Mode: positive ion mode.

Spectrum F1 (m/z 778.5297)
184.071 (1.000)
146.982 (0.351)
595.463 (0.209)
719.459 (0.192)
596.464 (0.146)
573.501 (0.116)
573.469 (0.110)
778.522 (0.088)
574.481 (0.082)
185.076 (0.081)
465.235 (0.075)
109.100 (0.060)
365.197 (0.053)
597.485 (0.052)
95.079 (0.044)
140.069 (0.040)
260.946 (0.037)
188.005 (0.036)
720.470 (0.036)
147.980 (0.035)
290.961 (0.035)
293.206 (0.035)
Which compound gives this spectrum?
The ion is C44H77NO8P+. RT = 6.3 min

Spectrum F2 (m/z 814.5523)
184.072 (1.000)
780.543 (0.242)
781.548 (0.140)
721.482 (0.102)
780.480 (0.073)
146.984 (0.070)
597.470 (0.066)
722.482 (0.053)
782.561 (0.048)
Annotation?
Best ion formula, uncertain: C42H82NNaO10P+. This ion alone may not settle the call. RT = 8.3 min.
Peak formulas, by exact mass: 146.984 = C4H4O4P+

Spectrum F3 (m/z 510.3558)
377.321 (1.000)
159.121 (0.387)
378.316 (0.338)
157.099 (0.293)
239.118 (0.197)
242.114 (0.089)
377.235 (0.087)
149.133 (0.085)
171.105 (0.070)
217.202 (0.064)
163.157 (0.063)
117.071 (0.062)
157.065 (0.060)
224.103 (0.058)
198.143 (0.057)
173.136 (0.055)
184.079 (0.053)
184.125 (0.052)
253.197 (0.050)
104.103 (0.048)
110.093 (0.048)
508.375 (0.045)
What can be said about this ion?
Best ion formula, uncertain: C25H53NO7P+. A better scan would help confirm this. RT = 5.8 min.
Peak formulas, by exact mass: 378.316 = C20H45NO3P+; 253.197 = C19H25+; 242.114 = C8H21NO5P+; 224.103 = C8H19NO4P+; 157.065 = C11H9O+; 149.133 = C11H17+; 117.071 = C9H9+

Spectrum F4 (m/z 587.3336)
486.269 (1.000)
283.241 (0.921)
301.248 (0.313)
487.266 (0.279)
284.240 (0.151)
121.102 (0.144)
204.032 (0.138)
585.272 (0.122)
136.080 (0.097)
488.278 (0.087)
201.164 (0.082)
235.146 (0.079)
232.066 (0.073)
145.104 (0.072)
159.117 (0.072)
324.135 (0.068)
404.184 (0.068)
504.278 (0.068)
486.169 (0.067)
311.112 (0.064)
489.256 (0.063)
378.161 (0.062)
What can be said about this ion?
By mass alone: 159.117 C12H15+, 121.102 C9H13+. RT = 3.7 min

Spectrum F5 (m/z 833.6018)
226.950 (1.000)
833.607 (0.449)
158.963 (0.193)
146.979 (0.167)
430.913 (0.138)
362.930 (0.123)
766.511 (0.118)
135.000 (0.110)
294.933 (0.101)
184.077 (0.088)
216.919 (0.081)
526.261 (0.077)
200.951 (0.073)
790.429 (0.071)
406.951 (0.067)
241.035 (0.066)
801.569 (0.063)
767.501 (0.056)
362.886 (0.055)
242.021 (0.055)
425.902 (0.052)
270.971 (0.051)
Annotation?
Best ion formula, uncertain: C44H86N2O10P+. This ion alone may not settle the call. RT = 11.2 min.
Peak formulas, by exact mass: 833.607 = C44H86N2O10P+ precursor; 801.569 = C43H82N2O9P+ loss of CH4O; 184.077 = C12H10NO+

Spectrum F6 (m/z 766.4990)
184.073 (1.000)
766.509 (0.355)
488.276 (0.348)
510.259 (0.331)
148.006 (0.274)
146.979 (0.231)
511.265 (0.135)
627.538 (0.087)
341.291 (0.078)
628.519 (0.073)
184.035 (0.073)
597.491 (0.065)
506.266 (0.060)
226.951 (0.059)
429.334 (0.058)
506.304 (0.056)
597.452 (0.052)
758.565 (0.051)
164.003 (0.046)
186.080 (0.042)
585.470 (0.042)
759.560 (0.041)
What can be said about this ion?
A weak lead: PC 34:6;O, C42H72NO9P, [M+H]+. RT = 8.8 min.
Peak formulas, by exact mass: 766.509 = C42H73NO9P+ precursor; 627.538 = C41H71O4+; 597.491 = C39H65O4+; 510.259 = C26H41NO7P+; 506.304 = C28H45NO5P+; 506.266 = C27H41NO6P+; 488.276 = C24H43NO7P+; 429.334 = C28H45O3+; 184.073 = C5H15NO4P+; 184.035 = C4H11NO5P+

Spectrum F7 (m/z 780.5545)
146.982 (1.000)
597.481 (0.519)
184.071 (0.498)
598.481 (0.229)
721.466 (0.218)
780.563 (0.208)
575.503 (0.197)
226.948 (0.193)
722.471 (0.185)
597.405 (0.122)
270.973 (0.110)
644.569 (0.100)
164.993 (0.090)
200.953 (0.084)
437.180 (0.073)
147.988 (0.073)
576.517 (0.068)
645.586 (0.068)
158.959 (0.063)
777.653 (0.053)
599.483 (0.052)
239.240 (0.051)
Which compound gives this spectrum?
Likely the lipid PC 36:5 (C44H78NO8P, [M+H]+). RT = 11.8 min.
Peak formulas, by exact mass: 722.471 = C40H69NO8P+ loss of C4H10; 645.586 = C42H77O4+; 575.503 = C37H67O4+; 164.993 = C4H6O5P+; 146.982 = C4H4O4P+

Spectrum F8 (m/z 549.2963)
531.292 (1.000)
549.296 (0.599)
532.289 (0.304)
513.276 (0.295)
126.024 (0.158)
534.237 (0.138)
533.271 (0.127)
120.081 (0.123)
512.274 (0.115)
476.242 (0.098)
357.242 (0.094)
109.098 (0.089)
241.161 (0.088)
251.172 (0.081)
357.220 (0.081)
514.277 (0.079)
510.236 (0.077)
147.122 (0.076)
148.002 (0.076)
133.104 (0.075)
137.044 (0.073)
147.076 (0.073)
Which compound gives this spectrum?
Best ion formula, uncertain: C30H42N2NaO6+. A better scan would help confirm this. RT = 3.7 min

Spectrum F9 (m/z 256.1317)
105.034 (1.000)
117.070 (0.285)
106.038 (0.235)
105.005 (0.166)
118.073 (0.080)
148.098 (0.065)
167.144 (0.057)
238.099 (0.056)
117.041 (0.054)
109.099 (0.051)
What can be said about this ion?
Best ion formula, uncertain: C16H18NO2+. This ion alone may not settle the call. RT = 6.0 min.
Peak formulas, by exact mass: 117.070 = C9H9+; 105.034 = C7H5O+

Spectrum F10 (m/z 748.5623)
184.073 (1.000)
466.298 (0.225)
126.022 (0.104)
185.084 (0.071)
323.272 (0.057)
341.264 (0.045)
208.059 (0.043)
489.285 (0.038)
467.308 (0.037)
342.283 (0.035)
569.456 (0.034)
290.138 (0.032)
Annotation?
A weak lead: LPC 36:5, C44H80NO7P, [M+H-H2O]+. RT = 8.6 min.
Peak formulas, by exact mass: 184.073 = C5H15NO4P+

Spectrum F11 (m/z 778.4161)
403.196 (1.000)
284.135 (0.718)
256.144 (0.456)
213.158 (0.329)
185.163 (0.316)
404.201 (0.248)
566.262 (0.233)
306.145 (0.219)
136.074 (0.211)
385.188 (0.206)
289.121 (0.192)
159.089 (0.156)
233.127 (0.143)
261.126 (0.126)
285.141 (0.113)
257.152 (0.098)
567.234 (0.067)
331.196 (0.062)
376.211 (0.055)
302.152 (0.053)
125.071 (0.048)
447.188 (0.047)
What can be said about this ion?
Tentatively CCC(C)C(N)C(=O)NC(C(=O)NC(Cc1ccc(O)cc1)C(=O)N1CCCC1C(=O)NC(Cc1c[nH]c2ccccc12)C(=O)NC(C(=O)O)C(C)O)C(C)C or a related isomer (C40H55N7O9, [M+H]+). RT = 3.8 min.
Peak formulas, by exact mass: 567.234 = C30H35N2O9+; 566.262 = C29H36N5O7+; 261.126 = C19H17O+; 256.144 = C15H18N3O+; 233.127 = C13H17N2O2+; 213.158 = C11H21N2O2+; 185.163 = C10H21N2O+; 125.071 = C6H9N2O+
Structure candidates for C40H55N7O9 [M+H]+, most likely first: CCC(C)C(N)C(=O)NC(C(=O)NC(Cc1ccc(O)cc1)C(=O)N1CCCC1C(=O)NC(Cc1c[nH]c2ccccc12)C(=O)NC(C(=O)O)C(C)O)C(C)C (23%); other (77%)

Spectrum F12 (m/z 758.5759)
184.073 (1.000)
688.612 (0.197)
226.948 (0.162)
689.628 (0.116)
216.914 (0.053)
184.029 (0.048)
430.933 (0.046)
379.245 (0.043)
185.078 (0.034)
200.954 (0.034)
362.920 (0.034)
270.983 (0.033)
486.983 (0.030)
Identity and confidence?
A weak lead: PC 34:2, C42H80NO8P, [M+H]+. A better scan would help confirm this. RT = 12.0 min.
Peak formulas, by exact mass: 184.073 = C5H15NO4P+

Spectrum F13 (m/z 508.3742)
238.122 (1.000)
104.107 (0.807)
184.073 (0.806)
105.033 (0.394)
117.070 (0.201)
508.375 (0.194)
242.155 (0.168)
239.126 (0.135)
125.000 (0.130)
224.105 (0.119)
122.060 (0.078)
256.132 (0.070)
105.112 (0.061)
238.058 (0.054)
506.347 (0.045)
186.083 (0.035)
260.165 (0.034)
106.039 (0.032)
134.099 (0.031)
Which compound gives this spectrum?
Likely formula C26H54NO6P ([M+H]+, ion C26H55NO6P+). RT = 6.1 min.
Peak formulas, by exact mass: 508.375 = C26H55NO6P+ precursor; 242.155 = C16H20NO+; 184.073 = C5H15NO4P+; 125.000 = C2H6O4P+; 122.060 = C7H8NO+; 117.070 = C9H9+; 105.033 = C7H5O+; 104.107 = C5H14NO+

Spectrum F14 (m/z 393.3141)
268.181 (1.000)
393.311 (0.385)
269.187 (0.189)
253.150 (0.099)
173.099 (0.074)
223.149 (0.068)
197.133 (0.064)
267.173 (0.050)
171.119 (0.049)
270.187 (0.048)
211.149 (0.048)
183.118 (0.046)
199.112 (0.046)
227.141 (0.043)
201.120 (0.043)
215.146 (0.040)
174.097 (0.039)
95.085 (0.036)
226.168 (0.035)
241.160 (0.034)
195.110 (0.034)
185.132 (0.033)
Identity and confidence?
Formula candidates: C28H41O+ (score 0.73, explains 63%). If C28H41O+: main product ions: 269.187 C19H25O+, 267.173 C19H23O+, 227.141 C16H19O+, 223.149 C17H19+, 211.149 C16H19+, 199.112 C14H15O+, 197.133 C15H17+, 183.118 C14H15+. RT = 8.9 min

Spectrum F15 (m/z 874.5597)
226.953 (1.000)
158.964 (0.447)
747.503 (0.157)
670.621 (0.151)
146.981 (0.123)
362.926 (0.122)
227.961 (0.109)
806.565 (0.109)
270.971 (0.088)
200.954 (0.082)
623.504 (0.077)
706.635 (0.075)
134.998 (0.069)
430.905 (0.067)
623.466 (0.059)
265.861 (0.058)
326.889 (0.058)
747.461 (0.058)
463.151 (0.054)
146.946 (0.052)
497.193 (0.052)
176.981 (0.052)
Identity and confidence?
Best ion formula, uncertain: C47H82NNaO10P+. This ion alone may not settle the call. Much of the strong signal is not assigned to this ion. RT = 11.5 min

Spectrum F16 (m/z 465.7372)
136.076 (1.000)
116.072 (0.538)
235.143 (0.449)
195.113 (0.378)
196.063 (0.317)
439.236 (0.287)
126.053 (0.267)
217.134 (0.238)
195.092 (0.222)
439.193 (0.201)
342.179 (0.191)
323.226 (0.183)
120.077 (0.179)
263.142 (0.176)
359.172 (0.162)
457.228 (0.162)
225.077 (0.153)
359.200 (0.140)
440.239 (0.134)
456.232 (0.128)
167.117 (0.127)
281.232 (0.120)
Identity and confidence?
By mass alone: 116.072 C5H10NO2+. RT = 3.5 min

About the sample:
Source given for the study: animalia
Mass spectrometer: maXis
Preparation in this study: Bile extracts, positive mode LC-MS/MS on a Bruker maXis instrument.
Method: positive mode LC-MS/MS, maXis
Material: bile
Dataset: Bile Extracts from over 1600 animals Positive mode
Tags: Bile Acids, Animals, Bile Salts
Accession: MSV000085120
